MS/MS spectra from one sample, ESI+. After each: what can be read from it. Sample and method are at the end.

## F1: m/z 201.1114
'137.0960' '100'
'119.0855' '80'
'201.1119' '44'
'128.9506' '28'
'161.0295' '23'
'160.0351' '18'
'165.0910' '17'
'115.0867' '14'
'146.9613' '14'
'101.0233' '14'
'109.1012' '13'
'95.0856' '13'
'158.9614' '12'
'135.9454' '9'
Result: C10H17O4+; most likely C10H16O4 as [M+H]+. No structure assigned. (p = 0.76). RT = 3.9 min.
Annotated peaks: 201.1119 C10H17O4+ precursor | 165.0910 C10H13O2+ | 137.0960 C9H13O+ | 119.0855 C9H11+ | 109.1012 C8H13+ | 101.0233 C4H5O3+ | 95.0856 C7H11+
Possible structures (probability): 7% 2-(cyclohexylmethyl)propanedioic acid, O=C(O)C(CC1CCCCC1)C(=O)O as [M+H]+ | 6% Hydroxysebacic acid, O=C(O)CCCCCCC(O)CC(=O)O as [M+H-H2O]+ | 87% none of these

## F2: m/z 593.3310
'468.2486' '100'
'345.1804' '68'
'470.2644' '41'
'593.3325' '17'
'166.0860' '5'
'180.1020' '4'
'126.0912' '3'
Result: [M+H]+ of C33H44N4O6; best candidate, uncertain: Urobilinogen, CCC1=C(C)C(Cc2[nH]c(Cc3[nH]c(CC4NC(=O)C(C)=C4CC)c(C)c3CCC(=O)O)c(CCC(=O)O)c2C)NC1=O. Class: Tetrapyrroles and derivatives. (p = 0.52). RT = 4.1 min.
Annotated peaks: 593.3325 C33H45N4O6+ precursor | 470.2644 C26H36N3O5+ | 468.2486 C26H34N3O5+ | 345.1804 C19H25N2O4+ | 166.0860 C9H12NO2+
Possible structures for C33H44N4O6 [M+H]+ (probability): 52% Urobilinogen, CCC1=C(C)C(Cc2[nH]c(Cc3[nH]c(CC4NC(=O)C(C)=C4CC)c(C)c3CCC(=O)O)c(CCC(=O)O)c2C)NC1=O | 48% none of these

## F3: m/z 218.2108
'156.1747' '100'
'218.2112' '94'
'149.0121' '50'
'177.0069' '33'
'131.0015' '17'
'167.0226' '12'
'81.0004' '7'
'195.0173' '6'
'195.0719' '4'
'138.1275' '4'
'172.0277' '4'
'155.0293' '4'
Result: C12H28NO2+; most likely C12H27NO2 as [M+H]+. No structure assigned. RT = 4.0 min

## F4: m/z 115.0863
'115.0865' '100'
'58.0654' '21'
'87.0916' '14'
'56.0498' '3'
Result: [M+H]+ of C5H10N2O; best candidate, uncertain: 1,3-Dimethyl-2-imidazolidinone, CN1CCN(C)C1=O. (p = 0.68). RT = 4.0 min.
Annotated peaks: 115.0865 C5H11N2O+ precursor | 87.0916 C4H11N2+ | 58.0654 C3H8N+ | 56.0498 C3H6N+
Possible structures for C5H10N2O [M+H]+ (probability): 68% 1,3-Dimethyl-2-imidazolidinone, CN1CCN(C)C1=O | 7% 1-methylpiperazin-2-one, CN1CCNCC1=O | 25% none of these

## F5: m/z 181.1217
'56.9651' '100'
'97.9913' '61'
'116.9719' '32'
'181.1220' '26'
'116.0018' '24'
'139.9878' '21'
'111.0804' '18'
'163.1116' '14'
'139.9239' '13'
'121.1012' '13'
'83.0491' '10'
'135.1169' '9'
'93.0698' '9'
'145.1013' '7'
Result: The ion is C11H17O2+. Much of the strong signal is not assigned to this ion. RT = 4.2 min

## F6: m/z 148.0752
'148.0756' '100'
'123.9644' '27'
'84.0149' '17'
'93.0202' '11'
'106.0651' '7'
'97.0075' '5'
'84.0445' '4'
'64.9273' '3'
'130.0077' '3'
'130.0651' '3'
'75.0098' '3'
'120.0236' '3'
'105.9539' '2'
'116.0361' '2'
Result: C9H10NO+; most likely C9H9NO as [M+H]+. No structure assigned. RT = 4.0 min

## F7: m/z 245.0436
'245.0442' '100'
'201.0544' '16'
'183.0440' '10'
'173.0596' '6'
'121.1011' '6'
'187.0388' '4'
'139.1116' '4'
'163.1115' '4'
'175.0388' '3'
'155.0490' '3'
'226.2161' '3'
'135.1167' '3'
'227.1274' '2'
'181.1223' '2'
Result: C13H9O5+; most likely C13H8O5 as [M+H]+. No structure assigned. (p = 0.80). RT = 4.0 min.
Annotated peaks: 245.0442 C13H9O5+ precursor | 201.0544 C12H9O3+ | 187.0388 C11H7O3+ | 183.0440 C12H7O2+ | 175.0388 C10H7O3+ | 173.0596 C11H9O2+ | 155.0490 C11H7O+
Possible structures for C13H8O5 [M+H]+ (probability): 34% Urolithin C, O=c1oc2cc(O)ccc2c2cc(O)c(O)cc12 | 7% 4-(furan-2-yl)-6,7-dihydroxychromen-2-one, O=c1cc(-c2ccco2)c2cc(O)c(O)cc2o1 | 5% (3-hydroxydibenzofuran-2-yl) hydrogen carbonate, O=C(O)Oc1cc2c(cc1O)oc1ccccc12 | 54% none of these

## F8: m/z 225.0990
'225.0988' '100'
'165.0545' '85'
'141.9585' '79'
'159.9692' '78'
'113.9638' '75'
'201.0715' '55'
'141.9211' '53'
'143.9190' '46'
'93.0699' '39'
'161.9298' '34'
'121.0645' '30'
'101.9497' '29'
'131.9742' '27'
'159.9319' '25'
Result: The ion is C12H14N2NaO+. This ion alone may not settle the call. Much of the strong signal is not assigned to this ion. RT = 4.1 min

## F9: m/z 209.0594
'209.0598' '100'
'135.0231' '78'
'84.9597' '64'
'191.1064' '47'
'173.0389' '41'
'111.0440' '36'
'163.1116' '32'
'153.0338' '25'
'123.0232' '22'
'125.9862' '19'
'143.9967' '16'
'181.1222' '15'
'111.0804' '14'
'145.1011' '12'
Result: Losses from the precursor: 2 H2O to 173.0389. Low-mass fragments fit 111.0804 C7H11O+. RT = 4.1 min

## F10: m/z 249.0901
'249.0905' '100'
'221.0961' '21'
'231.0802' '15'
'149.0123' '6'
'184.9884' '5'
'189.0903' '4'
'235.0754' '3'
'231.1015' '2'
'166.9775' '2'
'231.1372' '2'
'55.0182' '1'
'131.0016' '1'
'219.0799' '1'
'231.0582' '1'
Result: Best ion formula, uncertain: C17H13O2+. (p = 0.81). RT = 3.8 min.
Annotated peaks: 249.0905 C17H13O2+ precursor | 235.0754 C16H11O2+ | 231.0802 C17H11O+ | 221.0961 C16H13O+ | 219.0799 C16H11O+ | 55.0182 C3H3O+

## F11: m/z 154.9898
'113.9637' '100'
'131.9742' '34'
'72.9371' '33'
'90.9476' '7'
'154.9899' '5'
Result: Likely inorganic or metal-containing ion. (p = 0.80). RT = 3.9 min

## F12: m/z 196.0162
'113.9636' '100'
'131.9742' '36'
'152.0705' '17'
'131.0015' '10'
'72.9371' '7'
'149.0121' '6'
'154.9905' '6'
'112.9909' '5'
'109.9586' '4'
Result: Probably not a sample metabolite as such: iron adduct ion, FeC6H10N3O+. (p = 0.86). RT = 4.1 min

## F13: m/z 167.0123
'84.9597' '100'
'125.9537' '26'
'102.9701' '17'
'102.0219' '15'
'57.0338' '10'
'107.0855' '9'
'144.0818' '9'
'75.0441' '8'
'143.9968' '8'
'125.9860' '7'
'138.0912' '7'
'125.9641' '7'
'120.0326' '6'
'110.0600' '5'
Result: Likely inorganic or metal-containing ion. This scan alone may not settle the call. (p = 0.78). RT = 3.9 min

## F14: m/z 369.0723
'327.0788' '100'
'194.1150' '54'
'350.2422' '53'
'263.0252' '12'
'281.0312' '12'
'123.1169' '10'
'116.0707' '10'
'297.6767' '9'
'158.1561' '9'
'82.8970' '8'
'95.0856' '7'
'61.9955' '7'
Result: Best ion formula, uncertain: C18H18KO6+. This ion alone may not settle the call. RT = 3.9 min

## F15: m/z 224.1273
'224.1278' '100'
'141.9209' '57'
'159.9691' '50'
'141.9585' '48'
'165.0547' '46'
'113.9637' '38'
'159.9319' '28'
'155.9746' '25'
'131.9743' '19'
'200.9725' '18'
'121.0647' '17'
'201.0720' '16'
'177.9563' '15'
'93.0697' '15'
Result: The ion is C12H18NO3+. This scan alone may not settle the call. Much of the strong signal is not assigned to this ion. RT = 4.0 min

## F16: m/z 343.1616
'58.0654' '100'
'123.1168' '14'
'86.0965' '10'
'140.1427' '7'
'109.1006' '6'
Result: Low-mass fragments fit 123.1168 C9H15+, 109.1006 C8H13+, 86.0965 C5H12N+, 58.0654 C3H8N+. Ranked ion formulas (unconfirmed): C20H24FN2S+, score 0.11. RT = 4.2 min

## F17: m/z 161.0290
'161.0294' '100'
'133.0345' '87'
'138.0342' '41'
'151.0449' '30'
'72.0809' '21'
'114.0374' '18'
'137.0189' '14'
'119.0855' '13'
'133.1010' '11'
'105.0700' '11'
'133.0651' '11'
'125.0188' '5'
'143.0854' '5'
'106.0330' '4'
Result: Probably not a sample metabolite as such: magnesium adduct ion, MgC4H9O5+. (p = 0.55). RT = 3.8 min

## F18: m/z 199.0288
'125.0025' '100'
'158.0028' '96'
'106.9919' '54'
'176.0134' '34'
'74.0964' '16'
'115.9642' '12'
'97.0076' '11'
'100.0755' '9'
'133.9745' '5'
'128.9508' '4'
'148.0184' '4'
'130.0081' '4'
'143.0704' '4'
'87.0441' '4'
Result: No annotation. RT = 4.0 min

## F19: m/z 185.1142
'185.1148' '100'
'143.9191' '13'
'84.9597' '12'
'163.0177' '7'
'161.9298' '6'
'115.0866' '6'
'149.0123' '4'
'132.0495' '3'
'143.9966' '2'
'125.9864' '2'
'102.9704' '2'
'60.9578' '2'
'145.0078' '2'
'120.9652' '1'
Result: Low-mass fragments fit 115.0866 C5H11N2O+. RT = 4.0 min

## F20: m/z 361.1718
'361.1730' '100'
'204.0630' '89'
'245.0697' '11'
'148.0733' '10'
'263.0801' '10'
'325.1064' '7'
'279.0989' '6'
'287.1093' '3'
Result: Best ion formula, uncertain: C17H26N2NaO5+. This ion alone may not settle the call. (p = 0.61). RT = 3.9 min.
Annotated peaks: 361.1730 C17H26N2NaO5+ precursor | 204.0630 C9H11NNaO3+ | 148.0733 C7H11NNaO+

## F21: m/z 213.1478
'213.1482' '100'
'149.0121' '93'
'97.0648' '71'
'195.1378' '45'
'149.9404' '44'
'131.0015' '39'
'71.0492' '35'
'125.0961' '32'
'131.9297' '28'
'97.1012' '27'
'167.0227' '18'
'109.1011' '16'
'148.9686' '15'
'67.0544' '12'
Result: The ion is C12H21O3+. (p = 1.00). RT = 4.0 min.
Annotated peaks: 213.1482 C12H21O3+ precursor | 195.1378 C12H19O2+ | 125.0961 C8H13O+ | 109.1011 C8H13+ | 97.1012 C7H13+ | 97.0648 C6H9O+ | 71.0492 C4H7O+ | 67.0544 C5H7+

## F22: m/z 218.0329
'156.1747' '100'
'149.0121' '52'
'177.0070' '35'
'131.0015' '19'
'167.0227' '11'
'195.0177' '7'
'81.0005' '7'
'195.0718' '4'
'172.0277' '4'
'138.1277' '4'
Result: Likely metal adduct ion. This scan alone may not settle the call. (p = 0.82). RT = 4.0 min

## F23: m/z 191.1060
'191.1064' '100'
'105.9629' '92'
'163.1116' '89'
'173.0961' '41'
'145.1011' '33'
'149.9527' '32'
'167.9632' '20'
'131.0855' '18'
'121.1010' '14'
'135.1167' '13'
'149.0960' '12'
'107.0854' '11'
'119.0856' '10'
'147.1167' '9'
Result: The ion is C12H15O2+. (p = 1.00). RT = 4.1 min.
Annotated peaks: 191.1064 C12H15O2+ precursor | 173.0961 C12H13O+ | 163.1116 C11H15O+ | 149.0960 C10H13O+ | 147.1167 C11H15+ | 145.1011 C11H13+ | 135.1167 C10H15+ | 131.0855 C10H11+ | 121.1010 C9H13+ | 119.0856 C9H11+ | 107.0854 C8H11+

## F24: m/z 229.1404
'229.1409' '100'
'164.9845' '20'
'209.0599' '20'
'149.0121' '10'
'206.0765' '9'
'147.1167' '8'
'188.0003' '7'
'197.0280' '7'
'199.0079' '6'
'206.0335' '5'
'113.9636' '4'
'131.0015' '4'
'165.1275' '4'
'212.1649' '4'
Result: Best ion formula, uncertain: C10H22NaO4+. This ion alone may not settle the call. RT = 3.9 min

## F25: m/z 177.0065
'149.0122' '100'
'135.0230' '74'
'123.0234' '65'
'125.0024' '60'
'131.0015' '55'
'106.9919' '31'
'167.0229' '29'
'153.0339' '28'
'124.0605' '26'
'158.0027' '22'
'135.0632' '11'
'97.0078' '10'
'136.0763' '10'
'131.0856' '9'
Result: Probably not a sample metabolite as such: calcium adduct ion, CaC5H8NO2Na+. (p = 0.93). RT = 4.2 min

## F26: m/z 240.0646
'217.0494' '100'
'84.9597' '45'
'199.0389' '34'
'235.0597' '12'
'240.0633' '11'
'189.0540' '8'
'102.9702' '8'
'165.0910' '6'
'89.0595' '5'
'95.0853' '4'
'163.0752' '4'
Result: Probably not a sample metabolite as such: calcium adduct ion, CaC8H14N3O3+. (p = 0.84). RT = 4.1 min

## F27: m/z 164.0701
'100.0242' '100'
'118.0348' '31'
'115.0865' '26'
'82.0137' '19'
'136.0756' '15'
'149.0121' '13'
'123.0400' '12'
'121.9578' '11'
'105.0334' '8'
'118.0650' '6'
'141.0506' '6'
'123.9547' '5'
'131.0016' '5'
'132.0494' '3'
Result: The ion is C9H10NO2+. This scan alone may not settle the call. Much of the strong signal is not assigned to this ion. RT = 4.2 min

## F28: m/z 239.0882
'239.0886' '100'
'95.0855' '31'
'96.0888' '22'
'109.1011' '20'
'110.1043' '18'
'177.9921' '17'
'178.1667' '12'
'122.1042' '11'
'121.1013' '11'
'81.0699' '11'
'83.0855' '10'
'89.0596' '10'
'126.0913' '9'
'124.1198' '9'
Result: Best ion formula, uncertain: C10H16NaO5+. This ion alone may not settle the call. RT = 3.9 min

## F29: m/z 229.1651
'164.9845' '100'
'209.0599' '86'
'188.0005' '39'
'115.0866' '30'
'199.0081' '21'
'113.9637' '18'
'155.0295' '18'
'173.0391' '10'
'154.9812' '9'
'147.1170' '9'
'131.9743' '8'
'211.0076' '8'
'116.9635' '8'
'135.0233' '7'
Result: The ion is C10H21N4O2+. This scan alone may not settle the call. Much of the strong signal is not assigned to this ion. RT = 4.1 min

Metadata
Organism: Hylobates lar
Instrument: Q Exactive
Study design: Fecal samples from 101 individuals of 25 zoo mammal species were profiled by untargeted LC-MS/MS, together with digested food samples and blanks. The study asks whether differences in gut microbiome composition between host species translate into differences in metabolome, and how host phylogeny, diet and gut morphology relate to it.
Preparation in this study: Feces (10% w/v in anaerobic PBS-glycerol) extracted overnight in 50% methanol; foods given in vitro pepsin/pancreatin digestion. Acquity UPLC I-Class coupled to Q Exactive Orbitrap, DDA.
Material: feces
Method: LC-MS/MS, Q Exactive, DDA
Extract: 50% methanol
Project: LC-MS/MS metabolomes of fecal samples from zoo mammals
Keywords: Feces
